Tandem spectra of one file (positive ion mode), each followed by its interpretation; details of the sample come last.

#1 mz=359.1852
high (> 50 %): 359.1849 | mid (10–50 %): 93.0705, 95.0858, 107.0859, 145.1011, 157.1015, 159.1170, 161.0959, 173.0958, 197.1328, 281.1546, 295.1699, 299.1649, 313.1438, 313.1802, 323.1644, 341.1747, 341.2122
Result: Neutral losses: H2O to 341.1747, 2 H2O to 323.1644, CH2O2 to 313.1802, CH2O2 + H2O to 295.1699. Peaks explained: 323.1644 C21H23O3+, 313.1802 C20H25O3+, 295.1699 C20H23O2+. The ion is C21H27O5+. Elutes at 504 s.

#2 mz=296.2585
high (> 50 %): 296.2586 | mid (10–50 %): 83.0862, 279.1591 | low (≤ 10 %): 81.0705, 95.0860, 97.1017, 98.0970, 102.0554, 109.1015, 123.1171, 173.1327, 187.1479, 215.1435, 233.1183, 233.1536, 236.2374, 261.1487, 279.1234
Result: Neutral losses: C2H4O2 to 236.2374. Best ion formula, uncertain: C18H34NO2+. A better scan would help confirm this. Elutes at 465 s.

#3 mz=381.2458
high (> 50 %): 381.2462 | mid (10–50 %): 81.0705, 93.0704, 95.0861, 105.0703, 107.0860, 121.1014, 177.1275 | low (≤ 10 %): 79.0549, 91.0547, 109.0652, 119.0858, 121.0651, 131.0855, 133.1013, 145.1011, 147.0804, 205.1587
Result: Low-mass fragments fit 121.1014 C9H13+, 121.0651 C8H9O+, 107.0860 C8H11+, 105.0703 C8H9+, 95.0861 C7H11+, 93.0704 C7H9+, 81.0705 C6H9+, 79.0549 C6H7+. Formula candidates: C22H37O3S+ (92% of fragment height). Elutes at 492 s.

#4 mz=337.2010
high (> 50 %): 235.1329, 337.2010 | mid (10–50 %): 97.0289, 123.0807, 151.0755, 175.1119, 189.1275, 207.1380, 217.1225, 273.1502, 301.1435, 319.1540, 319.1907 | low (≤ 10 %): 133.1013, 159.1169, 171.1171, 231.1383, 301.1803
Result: Neutral losses: H2O to 319.1907. Fragments: 235.1329 C14H19O3+, 207.1380 C13H19O2+, 151.0755 C9H11O2+, 97.0289 C5H5O2+. Likely formula C19H28O5 ([M+H]+, ion C19H29O5+). Elutes at 472 s.

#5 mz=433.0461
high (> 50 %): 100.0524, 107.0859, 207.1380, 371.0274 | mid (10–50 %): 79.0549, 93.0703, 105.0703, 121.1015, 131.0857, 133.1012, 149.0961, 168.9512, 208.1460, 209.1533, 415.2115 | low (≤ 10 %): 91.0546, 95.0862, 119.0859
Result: Low-mass fragments fit 149.0961 C10H13O+, 131.0857 C10H11+, 121.1015 C9H13+, 119.0859 C9H11+, 107.0859 C8H11+, 105.0703 C8H9+, 93.0703 C7H9+, 79.0549 C6H7+. Elutes at 495 s.

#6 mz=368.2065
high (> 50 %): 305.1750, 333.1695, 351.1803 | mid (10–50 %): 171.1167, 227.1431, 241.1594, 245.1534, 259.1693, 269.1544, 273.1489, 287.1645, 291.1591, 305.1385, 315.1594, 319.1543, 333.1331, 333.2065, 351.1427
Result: Neutral losses: NH3 to 351.1803, H2O + NH3 to 333.1695. Fragments: 351.1803 C19H27O6+, 315.1594 C19H23O4+, 305.1750 C18H25O4+, 287.1645 C18H23O3+. Likely formula C19H26O6 ([M+NH4]+, ion C19H30NO6+). Elutes at 461 s.

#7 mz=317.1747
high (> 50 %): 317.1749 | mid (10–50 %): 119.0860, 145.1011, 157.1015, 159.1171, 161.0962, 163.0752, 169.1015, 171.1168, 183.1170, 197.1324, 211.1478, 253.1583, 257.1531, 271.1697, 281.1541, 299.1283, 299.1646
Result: Neutral losses: H2O to 299.1646, 2 H2O to 281.1541, CH2O2 to 271.1697, C6H10O4 to 171.1168. Main product ions: 299.1646 C19H23O3+, 281.1541 C19H21O2+, 271.1697 C18H23O2+, 161.0962 C11H13O+. Likely formula C19H24O4 ([M+H]+, ion C19H25O4+). Elutes at 497 s.

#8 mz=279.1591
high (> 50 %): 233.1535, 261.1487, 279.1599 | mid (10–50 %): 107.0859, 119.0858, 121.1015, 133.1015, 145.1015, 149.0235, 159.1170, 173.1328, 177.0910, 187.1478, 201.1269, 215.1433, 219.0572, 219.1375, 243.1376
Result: Neutral losses: H2O to 261.1487, CH2O2 to 233.1535, CH2O2 + H2O to 215.1433. Fragments: 261.1487 C16H21O3+, 233.1535 C15H21O2+, 215.1433 C15H19O+, 173.1328 C13H17+, 121.1015 C9H13+, 119.0858 C9H11+. Likely formula C16H22O4 ([M+H]+, ion C16H23O4+). Elutes at 496 s.

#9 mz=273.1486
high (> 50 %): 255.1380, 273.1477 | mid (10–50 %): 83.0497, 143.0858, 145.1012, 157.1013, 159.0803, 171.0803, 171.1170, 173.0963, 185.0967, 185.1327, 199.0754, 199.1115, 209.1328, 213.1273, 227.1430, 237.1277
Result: Neutral losses: H2O to 255.1380, CH2O2 to 227.1430, C2H4O2 to 213.1273, CH2O2 + H2O to 209.1328. Low-mass fragments fit 171.1170 C13H15+, 157.1013 C12H13+, 143.0858 C11H11+, 83.0497 C5H7O+. Elutes at 502 s.

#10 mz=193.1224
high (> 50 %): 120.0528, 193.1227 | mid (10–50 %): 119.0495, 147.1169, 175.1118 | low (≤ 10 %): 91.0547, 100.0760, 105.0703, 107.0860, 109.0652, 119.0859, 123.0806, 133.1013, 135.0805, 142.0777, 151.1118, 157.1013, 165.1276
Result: Neutral losses: H2O to 175.1118, 2 H2O to 157.1013, C2H2O to 151.1118, CH2O2 to 147.1169. The ion is C12H17O2+. Elutes at 466 s.

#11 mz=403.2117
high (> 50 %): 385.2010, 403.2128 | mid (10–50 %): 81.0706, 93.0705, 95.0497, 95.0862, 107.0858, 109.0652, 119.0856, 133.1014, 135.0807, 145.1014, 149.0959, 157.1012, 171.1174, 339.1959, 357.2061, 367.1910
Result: Neutral losses: 2 H2O to 367.1910, CH2O2 + H2O to 339.1959. Fragments: 367.1910 C23H27O4+, 339.1959 C22H27O3+, 119.0856 C9H11+. The ion is C23H31O6+. Elutes at 499 s.

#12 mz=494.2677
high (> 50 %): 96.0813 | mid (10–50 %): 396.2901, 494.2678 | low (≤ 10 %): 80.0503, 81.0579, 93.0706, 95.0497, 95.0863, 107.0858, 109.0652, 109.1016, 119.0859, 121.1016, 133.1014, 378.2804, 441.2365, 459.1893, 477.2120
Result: Low-mass fragments fit 96.0813 C6H10N+, 95.0497 C6H7O+. Elutes at 465 s.

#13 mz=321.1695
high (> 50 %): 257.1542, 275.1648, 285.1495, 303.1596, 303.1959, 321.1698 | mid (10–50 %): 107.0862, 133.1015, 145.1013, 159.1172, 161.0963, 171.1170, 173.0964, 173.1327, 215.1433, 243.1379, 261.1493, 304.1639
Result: Neutral losses: H2O to 303.1596, 2 H2O to 285.1495, CH2O2 to 275.1648, CH2O2 + H2O to 257.1542. Fragment formulas: 303.1596 C18H23O4+, 275.1648 C17H23O3+, 257.1542 C17H21O2+. Likely formula C18H24O5 ([M+H]+, ion C18H25O5+). Elutes at 502 s.

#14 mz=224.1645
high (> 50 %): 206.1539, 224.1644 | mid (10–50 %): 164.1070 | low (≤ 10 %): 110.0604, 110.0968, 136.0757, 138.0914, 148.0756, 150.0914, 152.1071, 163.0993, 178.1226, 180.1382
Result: Neutral losses: H2O to 206.1539. Main product ions: 206.1539 C13H20NO+, 178.1226 C11H16NO+, 164.1070 C10H14NO+, 152.1071 C9H14NO+, 138.0914 C8H12NO+, 110.0604 C6H8NO+. Likely formula C13H21NO2 ([M+H]+, ion C13H22NO2+). Elutes at 493 s.

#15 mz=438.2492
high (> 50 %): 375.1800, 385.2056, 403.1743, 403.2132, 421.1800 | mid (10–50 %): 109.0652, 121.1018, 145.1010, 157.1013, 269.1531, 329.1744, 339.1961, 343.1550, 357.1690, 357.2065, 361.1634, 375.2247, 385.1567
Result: Neutral losses: H2O + NH3 to 403.2132. Likely formula C23H32O7 ([M+NH4]+, ion C23H36NO7+). Elutes at 460 s.

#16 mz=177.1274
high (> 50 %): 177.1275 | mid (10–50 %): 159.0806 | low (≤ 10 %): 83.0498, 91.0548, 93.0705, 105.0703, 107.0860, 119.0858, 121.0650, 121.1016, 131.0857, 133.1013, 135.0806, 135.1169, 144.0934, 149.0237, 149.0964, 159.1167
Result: Neutral losses: H2O to 159.1167, C2H6O to 131.0857. Fragments: 159.1167 C12H15+, 131.0857 C10H11+. The ion is C12H17O+. Elutes at 473 s.

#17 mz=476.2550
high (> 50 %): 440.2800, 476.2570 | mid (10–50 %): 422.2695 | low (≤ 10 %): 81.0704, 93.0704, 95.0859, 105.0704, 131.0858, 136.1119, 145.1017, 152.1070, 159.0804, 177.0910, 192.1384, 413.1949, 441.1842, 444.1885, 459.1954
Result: Neutral losses: HCl to 440.2800. Low-mass fragments fit 152.1070 C9H14NO+, 105.0704 C8H9+, 95.0859 C7H11+. Elutes at 460 s.

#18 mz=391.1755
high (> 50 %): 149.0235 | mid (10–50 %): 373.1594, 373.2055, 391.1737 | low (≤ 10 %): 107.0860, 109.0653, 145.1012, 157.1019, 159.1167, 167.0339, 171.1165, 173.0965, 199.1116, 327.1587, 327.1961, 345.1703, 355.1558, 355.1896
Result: Fragments: 345.1703 C20H25O5+, 149.0235 C8H5O3+. Likely formula C21H26O7 ([M+H]+, ion C21H27O7+). Elutes at 462 s.

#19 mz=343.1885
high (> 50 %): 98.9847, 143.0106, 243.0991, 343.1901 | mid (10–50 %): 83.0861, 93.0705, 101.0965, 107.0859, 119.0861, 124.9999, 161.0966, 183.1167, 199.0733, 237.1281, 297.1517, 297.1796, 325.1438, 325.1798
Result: Neutral losses: H2O to 325.1798. Fragment formulas: 143.0106 C2H8O5P+, 98.9847 H4O4P+. [M+H]+ of C14H31O7P; a weak lead is bis(2-butoxyethyl) 2-hydroxyethyl phosphate, CCCCOCCOP(=O)(OCCO)OCCOCCCC or something close to it. Elutes at 491 s.
Chance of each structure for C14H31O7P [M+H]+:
- bis(2-butoxyethyl) 2-hydroxyethyl phosphate, CCCCOCCOP(=O)(OCCO)OCCOCCCC, p=0.23
- other, p=0.77

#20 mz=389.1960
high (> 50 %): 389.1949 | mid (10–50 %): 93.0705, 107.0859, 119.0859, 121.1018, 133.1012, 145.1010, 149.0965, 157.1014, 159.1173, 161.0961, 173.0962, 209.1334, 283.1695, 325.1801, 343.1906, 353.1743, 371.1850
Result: Neutral losses: CH2O2 to 343.1906, CH2O2 + H2O to 325.1801, C6H12O6 to 209.1334. Fragment formulas: 343.1906 C21H27O4+, 325.1801 C21H25O3+, 119.0859 C9H11+. The ion is C22H29O6+. Elutes at 499 s.
Chance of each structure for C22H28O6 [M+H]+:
- Quassin, COC1=CC(C)C2CC3OC(=O)CC4C(C)=C(OC)C(=O)C(C2(C)C1=O)C34C, p=0.12
- COC1=CC(C)C2CC3OC(=O)C=C4C(C)C5OCOC5C(C43C)C2(C)C1=O, p=0.04
- other, p=0.84

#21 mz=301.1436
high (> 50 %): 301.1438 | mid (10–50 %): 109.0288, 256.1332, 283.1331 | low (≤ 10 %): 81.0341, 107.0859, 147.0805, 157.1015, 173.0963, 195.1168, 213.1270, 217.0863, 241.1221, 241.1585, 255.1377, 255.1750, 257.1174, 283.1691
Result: Neutral losses: H2O to 283.1331, C2H4O2 to 241.1221. Assigned ions: 283.1331 C18H19O3+, 109.0288 C6H5O2+. The ion is C18H21O4+. Elutes at 487 s.

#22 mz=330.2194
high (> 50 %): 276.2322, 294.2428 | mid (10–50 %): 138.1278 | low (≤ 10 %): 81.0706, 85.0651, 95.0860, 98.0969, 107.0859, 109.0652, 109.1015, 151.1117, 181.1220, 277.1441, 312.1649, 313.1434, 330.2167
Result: Neutral losses: HCl to 294.2428. Low-mass fragments fit 138.1278 C9H16N+. Elutes at 494 s.

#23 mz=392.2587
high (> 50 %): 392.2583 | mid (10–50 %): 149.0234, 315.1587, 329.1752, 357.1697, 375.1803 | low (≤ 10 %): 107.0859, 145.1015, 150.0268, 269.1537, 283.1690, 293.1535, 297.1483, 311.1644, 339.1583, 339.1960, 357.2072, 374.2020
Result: Low-mass fragments fit 149.0234 C8H5O3+, 107.0859 C8H11+. Elutes at 472 s.

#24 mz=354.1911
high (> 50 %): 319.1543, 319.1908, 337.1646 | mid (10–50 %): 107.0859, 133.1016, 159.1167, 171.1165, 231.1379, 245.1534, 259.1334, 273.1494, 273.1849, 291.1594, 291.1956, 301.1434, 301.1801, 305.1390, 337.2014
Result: Neutral losses: NH3 to 337.1646, H2O + NH3 to 319.1543. Peaks explained: 319.1543 C18H23O5+, 291.1594 C17H23O4+. Likely formula C18H24O6 ([M+NH4]+, ion C18H28NO6+). Elutes at 488 s.

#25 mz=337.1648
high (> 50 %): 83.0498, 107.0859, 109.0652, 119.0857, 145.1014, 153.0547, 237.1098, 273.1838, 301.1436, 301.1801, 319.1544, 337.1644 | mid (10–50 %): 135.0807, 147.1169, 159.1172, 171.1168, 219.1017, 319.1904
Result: Neutral losses: H2O to 319.1544, 2 H2O to 301.1436. Fragment formulas: 319.1544 C18H23O5+, 83.0498 C5H7O+. Likely formula C18H24O6 ([M+H]+, ion C18H25O6+). Elutes at 487 s.

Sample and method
Source given for the study: environmental samples
MS platform: Q Exactive
Study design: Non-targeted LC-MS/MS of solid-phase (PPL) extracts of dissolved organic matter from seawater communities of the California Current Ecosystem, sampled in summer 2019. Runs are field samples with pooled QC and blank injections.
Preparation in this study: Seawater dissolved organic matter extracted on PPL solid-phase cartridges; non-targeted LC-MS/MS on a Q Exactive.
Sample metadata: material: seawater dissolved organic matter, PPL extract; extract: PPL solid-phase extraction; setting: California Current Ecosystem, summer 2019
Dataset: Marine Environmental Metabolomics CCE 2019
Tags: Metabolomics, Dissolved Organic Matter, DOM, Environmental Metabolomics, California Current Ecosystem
